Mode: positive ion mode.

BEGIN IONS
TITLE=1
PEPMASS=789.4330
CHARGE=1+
86.0966 999 C5H12N+
70.0655 860 C4H8N+
129.1023 425 C6H13N2O+
72.0811 349 C4H10N+
84.0810 324 C5H10N+
175.1192 246 C6H15N4O2+
84.0445 186 C4H6NO+
287.1426 165
110.0712 160 C5H8N3+
356.1647 144
789.4337 135 C33H61N10O10S+ precursor
183.1134 126
120.0809 110 C8H10N+
102.0547 110 C4H8NO2+
END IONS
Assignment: Best ion formula, uncertain: C33H61N10O10S+. (p = 0.71). tR 3.1 min.

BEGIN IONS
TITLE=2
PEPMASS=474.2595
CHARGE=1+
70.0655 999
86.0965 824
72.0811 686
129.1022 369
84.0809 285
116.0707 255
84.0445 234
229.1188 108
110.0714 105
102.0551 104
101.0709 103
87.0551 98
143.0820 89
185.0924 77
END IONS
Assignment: Candidate ion formulas, none certain: C25H36N3O6+, score 0.42. Low-mass fragments fit 143.0820 C6H11N2O2+, 129.1022 C6H13N2O+, 116.0707 C5H10NO2+, 110.0714 C5H8N3+, 102.0551 C4H8NO2+, 101.0709 C4H9N2O+, 87.0551 C3H7N2O+, 86.0965 C5H12N+, 84.0809 C5H10N+, 84.0445 C4H6NO+, 72.0811 C4H10N+, 70.0655 C4H8N+. Often a marker: 86.0965 (leucine or isoleucine immonium), 84.0809 (lysine or pipecolate immonium), 84.0445 (glutamate or glutamine fragment); isomers are possible. tR 1.9 min.

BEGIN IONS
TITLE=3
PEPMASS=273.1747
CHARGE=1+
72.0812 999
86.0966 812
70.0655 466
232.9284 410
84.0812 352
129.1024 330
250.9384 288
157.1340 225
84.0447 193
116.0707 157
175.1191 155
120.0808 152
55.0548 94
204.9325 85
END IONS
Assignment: Candidate ion formulas, none certain: C12H25N4OS+, score 0.25. Low-mass fragments fit 157.1340 C8H17N2O+, 129.1024 C6H13N2O+, 86.0966 C5H12N+, 84.0812 C5H10N+, 84.0447 C4H6NO+, 72.0812 C4H10N+, 70.0655 C4H8N+, 55.0548 C4H7+. Often a marker: 86.0966 (leucine or isoleucine immonium), 84.0812 (lysine or pipecolate immonium), 84.0447 (glutamate or glutamine fragment); isomers are possible. tR 1.0 min.

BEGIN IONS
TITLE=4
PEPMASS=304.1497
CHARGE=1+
86.0966 999 C5H12N+
132.1021 490 C6H14NO2+
240.1345 325 C11H18N3O3+ loss of CH2O2 + H2O
70.0655 304 C4H8N+
130.0654 266 C9H8N+
145.0610 260 C5H9N2O3+
173.0561 241 C6H9N2O4+
277.0270 230
127.0505 205 C5H7N2O2+
84.0810 177 C5H10N+
143.1180 174 C7H15N2O+
72.0812 159 C4H10N+
189.1235 157 C8H17N2O3+
173.0925 149 C7H13N2O3+
END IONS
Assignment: Likely formula C12H21N3O6 ([M+H]+, ion C12H22N3O6+). (p = 0.86). tR 0.8 min.

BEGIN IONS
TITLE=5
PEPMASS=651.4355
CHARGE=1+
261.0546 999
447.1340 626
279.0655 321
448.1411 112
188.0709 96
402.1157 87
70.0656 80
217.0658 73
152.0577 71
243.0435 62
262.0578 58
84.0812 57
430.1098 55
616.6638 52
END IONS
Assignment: Low-mass fragments fit 84.0812 C5H10N+, 70.0656 C4H8N+. tR 0.9 min.

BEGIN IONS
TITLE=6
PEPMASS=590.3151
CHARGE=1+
72.0812 999 C4H10N+
299.1707 414
182.0928 356 C8H12N3O2+
200.1035 326 C8H14N3O3+
159.1129 269 C7H15N2O2+
155.0817 261 C7H11N2O2+
172.1085 232 C7H14N3O2+
154.0978 228 C7H12N3O+
187.1082 222 C8H15N2O3+
282.1449 165 C13H20N3O4+
70.0656 150 C4H8N+
169.0977 142 C8H13N2O2+
350.1855 118 C21H24N3O2+
351.1673 108 C16H23N4O5+
END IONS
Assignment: Likely formula C24H43N7O10 ([M+H]+, ion C24H44N7O10+). (p = 0.79). tR 0.8 min.
Candidates for C24H43N7O10 [M+H]+, with the chance of each: CC(NC(=O)C(N)CCC(N)=O)C(=O)NC(C(=O)NC(CO)C(=O)NC(C(=O)NC(CO)C(=O)O)C(C)C)C(C)C (in silico) 15% | not listed 85%

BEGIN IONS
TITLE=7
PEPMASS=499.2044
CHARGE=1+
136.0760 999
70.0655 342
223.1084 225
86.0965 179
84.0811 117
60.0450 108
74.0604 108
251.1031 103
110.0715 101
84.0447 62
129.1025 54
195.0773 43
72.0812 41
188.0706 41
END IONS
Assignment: Low-mass fragments fit 136.0760 C8H10NO+, 129.1025 C6H13N2O+, 110.0715 C5H8N3+, 86.0965 C5H12N+, 84.0811 C5H10N+, 84.0447 C4H6NO+, 74.0604 C3H8NO+, 70.0655 C4H8N+, 60.0450 C2H6NO+. Often a marker: 136.0760 (tyrosine immonium), 86.0965 (leucine or isoleucine immonium), 70.0655 (proline immonium); isomers are possible. tR 0.9 min.

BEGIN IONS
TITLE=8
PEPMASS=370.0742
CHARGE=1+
151.9837 999
241.0314 891 C6H13N2O4S2+
122.0272 430 C3H8NO2S+
86.0966 358 C5H12N+
110.0714 344 C5H8N3+
72.0812 306 C4H10N+
136.0621 279
130.0500 273 C5H8NO3+
120.0116 269 C3H6NO2S+
84.0446 242 C4H6NO+
70.0655 210 C4H8N+
132.1021 183 C6H14NO2+
84.0810 178 C5H10N+
74.0240 163 C2H4NO2+
END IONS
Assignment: Tentatively NC(CCC(=O)NC(CSSCC(N)C(=O)O)C(=O)O)C(=O)O (C11H19N3O7S2, [M+H]+). (p = 0.57). tR 0.3 min.
Candidates for C11H19N3O7S2 [M+H]+, with the chance of each: NC(CCC(=O)NC(CSSCC(N)C(=O)O)C(=O)O)C(=O)O 57% | not listed 43%

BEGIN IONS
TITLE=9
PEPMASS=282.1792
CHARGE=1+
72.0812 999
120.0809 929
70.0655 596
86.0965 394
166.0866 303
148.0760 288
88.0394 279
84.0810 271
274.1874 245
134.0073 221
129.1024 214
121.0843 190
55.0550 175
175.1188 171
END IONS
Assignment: Low-mass fragments fit 129.1024 C6H13N2O+, 88.0394 C3H6NO2+, 86.0965 C5H12N+, 84.0810 C5H10N+, 72.0812 C4H10N+, 70.0655 C4H8N+, 55.0550 C4H7+. Often a marker: 86.0965 (leucine or isoleucine immonium), 84.0810 (lysine or pipecolate immonium), 70.0655 (proline immonium); isomers are possible. tR 0.9 min.

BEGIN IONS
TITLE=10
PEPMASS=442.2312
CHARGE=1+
70.0655 999 C4H8N+
169.0975 438 C8H13N2O2+
116.0708 304 C5H10NO2+
101.0711 244 C4H9N2O+
141.1024 240 C7H13N2O+
255.1458 202 C11H19N4O3+
284.1605 181 C13H22N3O4+
226.1191 139 C10H16N3O3+
84.0446 123 C4H6NO+
115.0867 114 C5H11N2O+
175.1193 113 C6H15N4O2+
86.0967 102 C5H12N+
143.1181 99 C7H15N2O+
140.0819 98 C6H10N3O+
END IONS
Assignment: Likely formula C19H31N5O7 ([M+H]+, ion C19H32N5O7+). (p = 0.89). tR 0.5 min.

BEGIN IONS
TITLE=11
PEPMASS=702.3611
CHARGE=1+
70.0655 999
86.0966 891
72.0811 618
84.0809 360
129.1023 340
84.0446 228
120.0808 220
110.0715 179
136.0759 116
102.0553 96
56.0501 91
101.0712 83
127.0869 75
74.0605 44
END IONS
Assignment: Low-mass fragments fit 136.0759 C8H10NO+, 129.1023 C6H13N2O+, 127.0869 C6H11N2O+, 120.0808 C8H10N+, 110.0715 C5H8N3+, 102.0553 C4H8NO2+, 101.0712 C4H9N2O+, 86.0966 C5H12N+, 84.0809 C5H10N+, 84.0446 C4H6NO+, 72.0811 C4H10N+, 70.0655 C4H8N+, 56.0501 C3H6N+. Often a marker: 120.0808 (phenylalanine immonium), 110.0715 (histidine immonium), 86.0966 (leucine or isoleucine immonium); isomers are possible. tR 3.4 min.

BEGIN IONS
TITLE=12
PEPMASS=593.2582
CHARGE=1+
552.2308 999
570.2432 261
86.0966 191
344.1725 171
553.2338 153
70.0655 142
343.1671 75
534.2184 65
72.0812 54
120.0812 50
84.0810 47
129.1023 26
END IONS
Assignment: Low-mass fragments fit 120.0812 C8H10N+, 86.0966 C5H12N+, 72.0812 C4H10N+, 70.0655 C4H8N+. tR 3.9 min.

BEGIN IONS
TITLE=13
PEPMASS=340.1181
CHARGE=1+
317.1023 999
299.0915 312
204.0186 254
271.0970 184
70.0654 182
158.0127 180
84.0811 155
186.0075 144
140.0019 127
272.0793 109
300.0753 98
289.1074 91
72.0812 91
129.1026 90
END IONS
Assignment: Low-mass fragments fit 129.1026 C6H13N2O+, 84.0811 C5H10N+, 72.0812 C4H10N+, 70.0654 C4H8N+. Often a marker: 84.0811 (lysine or pipecolate immonium), 70.0654 (proline immonium); isomers are possible. tR 1.0 min.

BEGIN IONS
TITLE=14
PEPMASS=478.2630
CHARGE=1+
126.0221 999 C2H8NO3S+
478.2612 760 C26H40NO5S+ precursor
335.2366 756 C24H31O+
208.0639 569 C7H14NO4S+
106.0500 333 C3H8NO3+
460.2530 320 C26H38NO4S+ loss of H2O
86.0968 297 C5H12N+
159.1167 279 C12H15+
70.0654 226 C4H8N+
211.1490 138 C16H19+
169.1021 129 C13H13+
95.0857 121 C7H11+
353.2454 113
317.2267 106 C24H29+
END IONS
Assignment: The ion is C26H40NO5S+. (p = 0.99). tR 4.0 min.
Candidates for C26H43NO7S [M+H-2H2O]+, with the chance of each: 7-oxo-taurodeoxycholate, CC(CCC(=O)NCCS(=O)(=O)O)C1CCC2C3C(=O)CC4CC(O)CCC4(C)C3CC(O)C12C 12% | not listed 88%

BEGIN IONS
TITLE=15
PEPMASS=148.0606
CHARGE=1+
84.0446 999 C4H6NO+ loss of CH2O2 + H2O
102.0551 340 C4H8NO2+ loss of CH2O2
130.0501 265 C5H8NO3+ loss of H2O
84.0810 166
125.9612 108
88.9528 84
130.9666 83
107.9505 68
148.0608 67 C5H10NO4+ precursor
130.0866 66
97.0078 58
124.0149 41
113.0585 40
89.9400 36
END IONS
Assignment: [M+H]+ of C5H9NO4, probably glutamic acid, NC(CCC(=O)O)C(=O)O. A better scan would help confirm this. (p = 0.89). tR 1.0 min.
Candidates for C5H9NO4 [M+H]+, with the chance of each: glutamic acid, NC(CCC(=O)O)C(=O)O 89% | not listed 11%

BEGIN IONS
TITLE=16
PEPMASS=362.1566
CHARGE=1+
86.0967 999 C5H12N+
185.0562 435 C7H9N2O4+
132.1022 415 C6H14NO2+
231.0614 414 C8H11N2O6+
70.0655 396 C4H8N+
88.0395 349 C3H6NO2+
158.0451 301 C6H8NO4+
72.0811 236 C4H10N+
130.0501 235 C5H8NO3+
84.0811 211 C5H10N+
74.0605 211 C3H8NO+
203.0663 210 C7H11N2O5+
129.1025 142 C6H13N2O+
186.1241 128 C8H16N3O2+
END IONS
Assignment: Likely formula C14H23N3O8 ([M+H]+, ion C14H24N3O8+). (p = 0.95). tR 0.8 min.
Candidates for C14H23N3O8 [M+H]+, with the chance of each: Asp-Asp-Ile, CCC(C)C(NC(=O)C(CC(=O)O)NC(=O)C(N)CC(=O)O)C(=O)O 15% | Asp-Asp-Leu, CC(C)CC(NC(=O)C(CC(=O)O)NC(=O)C(N)CC(=O)O)C(=O)O 14% | not listed 71%

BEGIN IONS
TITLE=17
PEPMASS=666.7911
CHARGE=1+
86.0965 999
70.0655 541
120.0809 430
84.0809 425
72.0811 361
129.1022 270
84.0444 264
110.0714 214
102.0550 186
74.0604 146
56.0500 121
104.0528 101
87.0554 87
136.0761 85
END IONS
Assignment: Low-mass fragments fit 136.0761 C8H10NO+, 120.0809 C8H10N+, 110.0714 C5H8N3+, 102.0550 C4H8NO2+, 87.0554 C3H7N2O+, 86.0965 C5H12N+, 84.0809 C5H10N+, 84.0444 C4H6NO+, 74.0604 C3H8NO+, 72.0811 C4H10N+, 70.0655 C4H8N+, 56.0500 C3H6N+. Often a marker: 120.0809 (phenylalanine immonium), 110.0714 (histidine immonium), 86.0965 (leucine or isoleucine immonium); isomers are possible. tR 4.0 min.

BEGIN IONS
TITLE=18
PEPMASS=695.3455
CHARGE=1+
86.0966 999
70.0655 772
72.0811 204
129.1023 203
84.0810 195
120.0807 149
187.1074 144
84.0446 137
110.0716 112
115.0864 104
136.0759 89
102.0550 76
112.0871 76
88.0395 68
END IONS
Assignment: Candidate ion formulas, none certain: C28H51N6O14+, score 0.10. Low-mass fragments fit 136.0759 C8H10NO+, 129.1023 C6H13N2O+, 120.0807 C8H10N+, 115.0864 C5H11N2O+, 112.0871 C5H10N3+, 102.0550 C4H8NO2+, 88.0395 C3H6NO2+, 86.0966 C5H12N+, 84.0810 C5H10N+, 84.0446 C4H6NO+, 72.0811 C4H10N+, 70.0655 C4H8N+. Often a marker: 86.0966 (leucine or isoleucine immonium), 84.0810 (lysine or pipecolate immonium), 70.0655 (proline immonium); isomers are possible. tR 3.6 min.

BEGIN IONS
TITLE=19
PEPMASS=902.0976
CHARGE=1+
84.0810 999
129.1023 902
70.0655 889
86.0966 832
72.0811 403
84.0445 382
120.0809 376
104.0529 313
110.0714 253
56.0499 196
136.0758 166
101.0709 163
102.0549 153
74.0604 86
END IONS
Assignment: Low-mass fragments fit 136.0758 C8H10NO+, 129.1023 C6H13N2O+, 120.0809 C8H10N+, 110.0714 C5H8N3+, 102.0549 C4H8NO2+, 101.0709 C4H9N2O+, 86.0966 C5H12N+, 84.0810 C5H10N+, 84.0445 C4H6NO+, 74.0604 C3H8NO+, 72.0811 C4H10N+, 70.0655 C4H8N+, 56.0499 C3H6N+. Often a marker: 136.0758 (tyrosine immonium), 120.0809 (phenylalanine immonium), 110.0714 (histidine immonium); isomers are possible. tR 3.7 min.

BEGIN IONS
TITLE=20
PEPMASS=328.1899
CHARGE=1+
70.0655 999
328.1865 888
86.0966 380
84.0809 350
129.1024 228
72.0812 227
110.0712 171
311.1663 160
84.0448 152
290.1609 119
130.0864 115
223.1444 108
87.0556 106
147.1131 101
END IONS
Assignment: Candidate ion formulas, none certain: C14H27N5O2P+, score 0.81. Top candidate: [M+H]+ of C14H26N5O2P. Low-mass fragments fit 147.1131 C6H15N2O2+, 130.0864 C6H12NO2+, 129.1024 C6H13N2O+, 110.0712 C5H8N3+, 87.0556 C3H7N2O+, 86.0966 C5H12N+, 84.0809 C5H10N+, 84.0448 C4H6NO+, 72.0812 C4H10N+, 70.0655 C4H8N+. Often a marker: 110.0712 (histidine immonium), 86.0966 (leucine or isoleucine immonium), 84.0809 (lysine or pipecolate immonium); isomers are possible. tR 0.7 min.

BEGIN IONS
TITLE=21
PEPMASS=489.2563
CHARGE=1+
86.0966 999 C5H12N+
70.0655 951 C4H8N+
72.0812 299 C4H10N+
129.1024 232 C6H13N2O+
84.0810 224 C5H10N+
84.0446 163 C4H6NO+
110.0715 144 C5H8N3+
201.1238 132 C9H17N2O3+
102.0551 124 C4H8NO2+
243.1344 112 C11H19N2O4+
120.0809 106 C8H10N+
215.1400 103 C10H19N2O3+
229.1192 102 C10H17N2O4+
261.1438 93 C11H21N2O5+
END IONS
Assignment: Likely formula C21H36N4O9 ([M+H]+, ion C21H37N4O9+). Class: Polypeptides. A better scan would help confirm this. (p = 0.82). tR 2.6 min.

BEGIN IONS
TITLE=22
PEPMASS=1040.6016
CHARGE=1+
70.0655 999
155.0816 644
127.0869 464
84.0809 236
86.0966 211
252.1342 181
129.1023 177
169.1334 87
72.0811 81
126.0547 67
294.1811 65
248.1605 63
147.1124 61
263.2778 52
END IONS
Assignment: Low-mass fragments fit 155.0816 C7H11N2O2+, 147.1124 C6H15N2O2+, 129.1023 C6H13N2O+, 127.0869 C6H11N2O+, 86.0966 C5H12N+, 84.0809 C5H10N+, 72.0811 C4H10N+, 70.0655 C4H8N+. Often a marker: 86.0966 (leucine or isoleucine immonium), 84.0809 (lysine or pipecolate immonium), 70.0655 (proline immonium); isomers are possible. tR 2.9 min.

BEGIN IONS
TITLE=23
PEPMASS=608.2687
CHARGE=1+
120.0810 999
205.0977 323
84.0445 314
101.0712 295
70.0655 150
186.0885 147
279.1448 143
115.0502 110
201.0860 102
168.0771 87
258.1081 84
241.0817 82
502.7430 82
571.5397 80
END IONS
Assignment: Low-mass fragments fit 120.0810 C8H10N+, 115.0502 C4H7N2O2+, 101.0712 C4H9N2O+, 84.0445 C4H6NO+, 70.0655 C4H8N+. Often a marker: 120.0810 (phenylalanine immonium), 84.0445 (glutamate or glutamine fragment), 70.0655 (proline immonium); isomers are possible. tR 1.4 min.

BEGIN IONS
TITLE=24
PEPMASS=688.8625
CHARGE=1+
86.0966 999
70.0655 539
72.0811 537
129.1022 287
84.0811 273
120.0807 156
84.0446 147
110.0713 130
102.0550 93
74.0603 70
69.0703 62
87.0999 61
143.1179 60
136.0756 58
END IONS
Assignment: Low-mass fragments fit 143.1179 C7H15N2O+, 120.0807 C8H10N+, 110.0713 C5H8N3+, 102.0550 C4H8NO2+, 86.0966 C5H12N+, 84.0811 C5H10N+, 84.0446 C4H6NO+, 74.0603 C3H8NO+, 72.0811 C4H10N+, 70.0655 C4H8N+, 69.0703 C5H9+. Often a marker: 120.0807 (phenylalanine immonium), 86.0966 (leucine or isoleucine immonium), 84.0811 (lysine or pipecolate immonium); isomers are possible. tR 3.5 min.

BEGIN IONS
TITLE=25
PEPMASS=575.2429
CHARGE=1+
70.0655 999 C4H8N+
156.0771 574 C6H10N3O2+
110.0714 414 C5H8N3+
136.0760 321 C8H10NO+
129.1023 270 C6H13N2O+
86.0965 236 C5H12N+
84.0809 198 C5H10N+
72.0811 195 C4H10N+
229.1547 160 C11H21N2O3+
84.0446 126 C4H6NO+
102.0549 99 C4H8NO2+
173.1287 83 C8H17N2O2+
114.0915 82 C6H12NO+
101.0711 81 C4H9N2O+
END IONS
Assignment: Likely formula C26H34N6O9 ([M+H]+, ion C26H35N6O9+). A better scan would help confirm this. (p = 0.88). tR 2.1 min.

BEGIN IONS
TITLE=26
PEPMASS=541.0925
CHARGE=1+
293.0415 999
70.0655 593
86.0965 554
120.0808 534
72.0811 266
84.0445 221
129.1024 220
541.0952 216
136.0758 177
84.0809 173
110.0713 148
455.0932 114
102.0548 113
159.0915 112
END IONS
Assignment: Candidate ion formulas, none certain: C21H21N2O15+, score 0.13; C15H22N6O14P+, score 0.12. Precursor loses C3H2O3 to 455.0932. Low-mass fragments fit 159.0915 C10H11N2+, 136.0758 C8H10NO+, 129.1024 C6H13N2O+, 120.0808 C8H10N+, 110.0713 C5H8N3+, 102.0548 C4H8NO2+, 86.0965 C5H12N+, 84.0809 C5H10N+, 84.0445 C4H6NO+, 72.0811 C4H10N+, 70.0655 C4H8N+. Often a marker: 136.0758 (tyrosine immonium), 120.0808 (phenylalanine immonium), 86.0965 (leucine or isoleucine immonium); isomers are possible. tR 3.4 min.

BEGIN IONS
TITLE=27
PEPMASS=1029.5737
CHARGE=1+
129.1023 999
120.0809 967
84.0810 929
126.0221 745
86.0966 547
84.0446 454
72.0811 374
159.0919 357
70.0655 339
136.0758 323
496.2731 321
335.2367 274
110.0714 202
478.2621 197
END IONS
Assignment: Low-mass fragments fit 159.0919 C10H11N2+, 136.0758 C8H10NO+, 129.1023 C6H13N2O+, 120.0809 C8H10N+, 110.0714 C5H8N3+, 86.0966 C5H12N+, 84.0810 C5H10N+, 84.0446 C4H6NO+, 72.0811 C4H10N+, 70.0655 C4H8N+. Often a marker: 159.0919 (tryptophan immonium), 136.0758 (tyrosine immonium), 120.0809 (phenylalanine immonium); isomers are possible. tR 3.9 min.

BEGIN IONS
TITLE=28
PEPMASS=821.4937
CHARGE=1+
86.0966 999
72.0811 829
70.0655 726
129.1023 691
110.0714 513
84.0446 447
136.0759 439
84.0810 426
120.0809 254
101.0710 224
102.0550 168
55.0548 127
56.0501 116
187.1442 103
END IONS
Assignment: Low-mass fragments fit 136.0759 C8H10NO+, 129.1023 C6H13N2O+, 120.0809 C8H10N+, 110.0714 C5H8N3+, 102.0550 C4H8NO2+, 101.0710 C4H9N2O+, 86.0966 C5H12N+, 84.0810 C5H10N+, 84.0446 C4H6NO+, 72.0811 C4H10N+, 70.0655 C4H8N+, 56.0501 C3H6N+, 55.0548 C4H7+. Often a marker: 136.0759 (tyrosine immonium), 120.0809 (phenylalanine immonium), 110.0714 (histidine immonium); isomers are possible. tR 3.8 min.

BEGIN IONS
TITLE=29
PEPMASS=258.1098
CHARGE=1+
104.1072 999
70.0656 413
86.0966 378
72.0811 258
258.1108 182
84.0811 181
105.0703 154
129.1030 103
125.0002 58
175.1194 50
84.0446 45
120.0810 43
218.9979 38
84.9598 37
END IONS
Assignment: Candidate ion formulas, none certain: C8H21NO6P+, score 0.59; C10H21KNO4+, score 0.10. If C8H21NO6P+: peaks explained: 125.0002 C2H6O4P+, 120.0810 C8H10N+, 105.0703 C8H9+, 104.1072 C5H14NO+, 86.0966 C5H12N+, 84.0811 C5H10N+, 84.0446 C4H6NO+, 72.0811 C4H10N+, 70.0656 C4H8N+. tR 1.0 min.
